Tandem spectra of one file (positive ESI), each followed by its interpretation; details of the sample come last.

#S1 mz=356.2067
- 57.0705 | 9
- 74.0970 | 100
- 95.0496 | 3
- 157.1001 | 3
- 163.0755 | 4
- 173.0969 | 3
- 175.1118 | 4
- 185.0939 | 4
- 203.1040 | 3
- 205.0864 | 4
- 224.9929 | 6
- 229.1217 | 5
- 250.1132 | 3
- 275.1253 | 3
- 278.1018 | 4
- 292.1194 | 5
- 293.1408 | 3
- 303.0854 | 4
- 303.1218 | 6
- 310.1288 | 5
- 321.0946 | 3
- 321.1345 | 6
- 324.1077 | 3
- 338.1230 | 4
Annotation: Best ion formula, uncertain: C18H30NO6+. Confidence 0.51. Observed at 222 s.
Peak formulas, by exact mass: 57.0705: C4H9+; 74.0970: C4H12N+

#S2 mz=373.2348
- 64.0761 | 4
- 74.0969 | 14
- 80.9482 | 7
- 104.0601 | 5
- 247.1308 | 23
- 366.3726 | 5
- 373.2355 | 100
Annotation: Best ion formula, uncertain: C21H34NaO4+. A better scan would help confirm this. Observed at 596 s.

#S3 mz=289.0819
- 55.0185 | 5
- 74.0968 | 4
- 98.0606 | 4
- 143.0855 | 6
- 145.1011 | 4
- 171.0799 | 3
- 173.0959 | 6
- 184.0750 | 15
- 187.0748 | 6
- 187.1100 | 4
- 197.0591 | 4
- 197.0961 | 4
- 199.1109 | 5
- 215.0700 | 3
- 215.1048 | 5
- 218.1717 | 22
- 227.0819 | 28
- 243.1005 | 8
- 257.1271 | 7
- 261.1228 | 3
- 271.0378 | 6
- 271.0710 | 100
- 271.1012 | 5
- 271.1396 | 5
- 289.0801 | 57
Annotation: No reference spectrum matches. Formula candidates: C14H13N2O5+ 0.78. The first would be C14H12N2O5 as [M+H]+. Assuming C14H13N2O5+: main product ions: 271.0710 C14H11N2O4+, 227.0819 C13H11N2O2+, 173.0959 C12H13O+, 143.0855 C11H11+, 55.0185 C3H3O+. Losses from the precursor: H2O to 271.0710. Observed at 130 s.

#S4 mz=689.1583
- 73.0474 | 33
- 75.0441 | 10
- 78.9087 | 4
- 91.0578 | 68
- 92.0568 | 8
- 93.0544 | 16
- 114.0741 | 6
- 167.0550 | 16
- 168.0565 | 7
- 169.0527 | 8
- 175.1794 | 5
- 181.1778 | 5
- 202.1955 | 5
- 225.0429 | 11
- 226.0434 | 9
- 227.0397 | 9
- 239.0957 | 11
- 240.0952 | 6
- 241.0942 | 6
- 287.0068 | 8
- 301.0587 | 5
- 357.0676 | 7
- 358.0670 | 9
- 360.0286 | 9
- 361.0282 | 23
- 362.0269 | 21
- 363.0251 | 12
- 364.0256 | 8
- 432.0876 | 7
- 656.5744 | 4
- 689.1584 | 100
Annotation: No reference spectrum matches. No confident formula. Small ions: 93.0544 C3H9O3+, 75.0441 C3H7O2+. Observed at 835 s.

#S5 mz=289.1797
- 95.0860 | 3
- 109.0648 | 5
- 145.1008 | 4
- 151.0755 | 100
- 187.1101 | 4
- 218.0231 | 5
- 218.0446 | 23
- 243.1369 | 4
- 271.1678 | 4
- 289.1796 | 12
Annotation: Best ion formula, uncertain: C18H25O3+. This ion alone may not settle the call. Confidence 0.63. Observed at 477 s.
Peak formulas, by exact mass: 109.0648: C7H9O+ (loss of C11H16O2); 151.0755: C9H11O2+ (loss of C9H14O); 289.1796: precursor

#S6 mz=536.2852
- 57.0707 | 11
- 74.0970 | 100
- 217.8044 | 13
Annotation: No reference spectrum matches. Formula candidates: C28H42NO9+ 0.21. Small ions: 74.0970 C4H12N+. Observed at 404 s.

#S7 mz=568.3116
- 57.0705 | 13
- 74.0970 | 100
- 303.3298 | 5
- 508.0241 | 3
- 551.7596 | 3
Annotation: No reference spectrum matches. Formula candidates: C29H46NO10+ 0.51. Small ions: 74.0970 C4H12N+, 57.0705 C4H9+. Observed at 423 s.

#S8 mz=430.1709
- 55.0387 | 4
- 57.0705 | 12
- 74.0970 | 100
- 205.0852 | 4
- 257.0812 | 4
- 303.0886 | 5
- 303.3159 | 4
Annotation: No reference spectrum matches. No confident formula. Small ions: 74.0970 C4H12N+, 57.0705 C4H9+. Observed at 130 s.

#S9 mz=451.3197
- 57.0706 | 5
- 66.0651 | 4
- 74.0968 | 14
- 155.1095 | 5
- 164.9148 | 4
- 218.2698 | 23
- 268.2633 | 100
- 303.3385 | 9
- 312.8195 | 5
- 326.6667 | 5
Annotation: Best ion formula, uncertain: C22H47N2O5S+. Confidence 0.63. Observed at 543 s.
Peak formulas, by exact mass: 57.0706: C4H9+; 74.0968: C4H12N+; 268.2633: C17H34NO+ (loss of C5H13NO4S)
Candidates for C22H46N2O5S [M+H]+, with the chance of each: 0.42 CCCCCCCCCCCCCC(=O)NCCC[N+](C)(C)CC(O)CS(=O)(=O)[O-]; 0.58 none of these

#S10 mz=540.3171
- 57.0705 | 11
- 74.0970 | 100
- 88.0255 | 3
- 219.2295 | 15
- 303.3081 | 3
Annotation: Best ion formula, uncertain: C28H46NO9+. This ion alone may not settle the call. Confidence 0.77. Observed at 446 s.
Peak formulas, by exact mass: 57.0705: C4H9+; 74.0970: C4H12N+

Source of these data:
Source given for the study: environmental samples
Instrument: Q Exactive
Method: LC-MS/MS positive mode, Q Exactive
Material: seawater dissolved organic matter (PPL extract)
Setting: shipboard incubation experiment
Study: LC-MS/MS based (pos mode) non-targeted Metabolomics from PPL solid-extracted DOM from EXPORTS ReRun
Tags: dom, EXPORTS, Marine Metabolomics
Accession: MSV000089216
